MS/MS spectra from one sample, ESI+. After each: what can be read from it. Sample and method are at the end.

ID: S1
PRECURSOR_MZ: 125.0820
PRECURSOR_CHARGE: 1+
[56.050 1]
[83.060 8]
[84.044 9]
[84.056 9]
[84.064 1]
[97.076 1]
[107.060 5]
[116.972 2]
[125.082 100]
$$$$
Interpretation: Best ion formula, uncertain: C5H9N4+. Retention 8.7 min.

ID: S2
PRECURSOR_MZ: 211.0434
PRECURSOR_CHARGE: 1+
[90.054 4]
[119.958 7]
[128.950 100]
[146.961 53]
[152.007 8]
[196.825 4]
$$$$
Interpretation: Likely inorganic or metal-containing ion. (p = 0.80). Retention 8.7 min.

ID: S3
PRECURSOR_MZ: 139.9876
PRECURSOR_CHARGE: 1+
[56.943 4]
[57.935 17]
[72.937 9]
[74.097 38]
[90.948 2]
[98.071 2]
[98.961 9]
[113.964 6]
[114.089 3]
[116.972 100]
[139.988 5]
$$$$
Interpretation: Likely inorganic or metal-containing ion. A better scan would help confirm this. (p = 0.78). Retention 8.9 min.

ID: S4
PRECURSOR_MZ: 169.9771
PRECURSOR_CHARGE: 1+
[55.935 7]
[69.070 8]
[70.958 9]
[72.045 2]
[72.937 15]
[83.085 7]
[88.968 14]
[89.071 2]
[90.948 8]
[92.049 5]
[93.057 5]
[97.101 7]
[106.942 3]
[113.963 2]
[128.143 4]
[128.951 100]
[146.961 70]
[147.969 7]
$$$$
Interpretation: Likely inorganic or metal-containing ion. (p = 0.80). Retention 8.9 min.

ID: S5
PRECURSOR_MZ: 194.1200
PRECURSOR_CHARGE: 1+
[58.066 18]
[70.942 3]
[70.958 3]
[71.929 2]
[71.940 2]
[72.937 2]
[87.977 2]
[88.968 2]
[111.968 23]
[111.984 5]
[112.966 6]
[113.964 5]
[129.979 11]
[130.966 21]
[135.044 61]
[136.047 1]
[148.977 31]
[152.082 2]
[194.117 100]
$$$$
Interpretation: C11H16NO2+; most likely C11H15NO2 as [M+H]+. No structure assigned. Retention 8.9 min.

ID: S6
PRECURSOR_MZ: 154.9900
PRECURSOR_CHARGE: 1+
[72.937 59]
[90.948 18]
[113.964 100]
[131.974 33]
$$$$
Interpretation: Likely inorganic or metal-containing ion. (p = 0.80). Retention 8.7 min.

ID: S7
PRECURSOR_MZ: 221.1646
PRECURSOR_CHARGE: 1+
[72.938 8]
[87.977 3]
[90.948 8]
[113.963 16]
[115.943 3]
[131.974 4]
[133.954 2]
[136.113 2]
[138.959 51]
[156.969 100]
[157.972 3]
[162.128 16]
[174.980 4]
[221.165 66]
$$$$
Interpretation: Likely inorganic or metal-containing ion. (p = 0.80). Retention 8.8 min.

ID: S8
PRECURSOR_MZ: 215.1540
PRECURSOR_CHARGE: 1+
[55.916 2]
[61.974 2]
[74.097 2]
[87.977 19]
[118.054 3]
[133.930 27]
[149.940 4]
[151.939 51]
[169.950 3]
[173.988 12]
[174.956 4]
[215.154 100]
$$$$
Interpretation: Likely inorganic or metal-containing ion. (p = 0.80). Retention 8.8 min.

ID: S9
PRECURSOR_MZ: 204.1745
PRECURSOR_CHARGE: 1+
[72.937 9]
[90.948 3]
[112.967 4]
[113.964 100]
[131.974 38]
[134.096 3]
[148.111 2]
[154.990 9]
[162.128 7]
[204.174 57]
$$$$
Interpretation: Best ion formula, uncertain: C14H22N+. This spectrum alone may not be enough to confirm it. Much of the strong signal is not assigned to this ion. Retention 8.8 min.

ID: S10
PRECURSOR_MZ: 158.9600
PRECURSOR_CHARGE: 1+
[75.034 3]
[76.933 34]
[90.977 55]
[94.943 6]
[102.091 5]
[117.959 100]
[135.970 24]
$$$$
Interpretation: Likely inorganic or metal-containing ion. (p = 0.80). Retention 8.7 min.

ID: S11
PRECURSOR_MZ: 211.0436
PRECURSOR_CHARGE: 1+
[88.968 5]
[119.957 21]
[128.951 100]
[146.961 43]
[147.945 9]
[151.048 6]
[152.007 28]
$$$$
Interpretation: Likely inorganic or metal-containing ion. (p = 0.80). Retention 8.9 min.

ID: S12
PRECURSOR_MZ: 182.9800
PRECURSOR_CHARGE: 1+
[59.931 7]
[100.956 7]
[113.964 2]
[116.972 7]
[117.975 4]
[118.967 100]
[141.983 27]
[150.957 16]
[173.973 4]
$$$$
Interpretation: Likely inorganic or metal-containing ion. (p = 0.80). Retention 8.9 min.

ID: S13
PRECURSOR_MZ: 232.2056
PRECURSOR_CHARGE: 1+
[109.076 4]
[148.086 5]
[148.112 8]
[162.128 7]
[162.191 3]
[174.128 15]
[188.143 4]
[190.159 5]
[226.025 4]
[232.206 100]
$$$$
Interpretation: C16H26N+; most likely C16H25N as [M+H]+. No structure assigned. (p = 0.84). Retention 8.9 min.
Peak formulas, by exact mass: 148.112: C10H14N+ loss of C6H12; 162.128: C11H16N+ loss of C5H10; 174.128: C12H16N+ loss of C4H10; 188.143: C13H18N+ loss of C3H8; 190.159: C13H20N+ loss of C3H6; 232.206: C16H26N+ (precursor)

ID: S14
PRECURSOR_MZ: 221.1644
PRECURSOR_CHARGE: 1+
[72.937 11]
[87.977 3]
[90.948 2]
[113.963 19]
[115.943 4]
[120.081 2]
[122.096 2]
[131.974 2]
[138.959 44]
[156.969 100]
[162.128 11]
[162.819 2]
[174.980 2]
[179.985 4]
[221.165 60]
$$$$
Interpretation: Likely inorganic or metal-containing ion. (p = 0.80). Retention 8.6 min.

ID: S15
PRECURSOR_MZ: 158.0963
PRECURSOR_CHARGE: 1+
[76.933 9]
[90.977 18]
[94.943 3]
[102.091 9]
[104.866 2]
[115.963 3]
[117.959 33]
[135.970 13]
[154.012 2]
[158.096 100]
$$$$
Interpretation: Likely inorganic or metal-containing ion. (p = 0.80). Retention 8.7 min.

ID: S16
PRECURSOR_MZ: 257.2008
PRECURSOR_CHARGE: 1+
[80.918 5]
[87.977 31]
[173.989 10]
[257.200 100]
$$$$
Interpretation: Best ion formula, uncertain: C17H25N2+. Another ion of the same compound would help confirm this. Retention 8.6 min.

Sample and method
Species: Rattus
Acquired on: Q Exactive
Preparation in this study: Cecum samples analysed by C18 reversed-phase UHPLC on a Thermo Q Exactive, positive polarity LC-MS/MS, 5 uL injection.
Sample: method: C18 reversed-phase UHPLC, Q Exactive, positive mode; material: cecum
Dataset: SEED - Rat Cecum
Keywords: SEED, CMI, rat, cecum
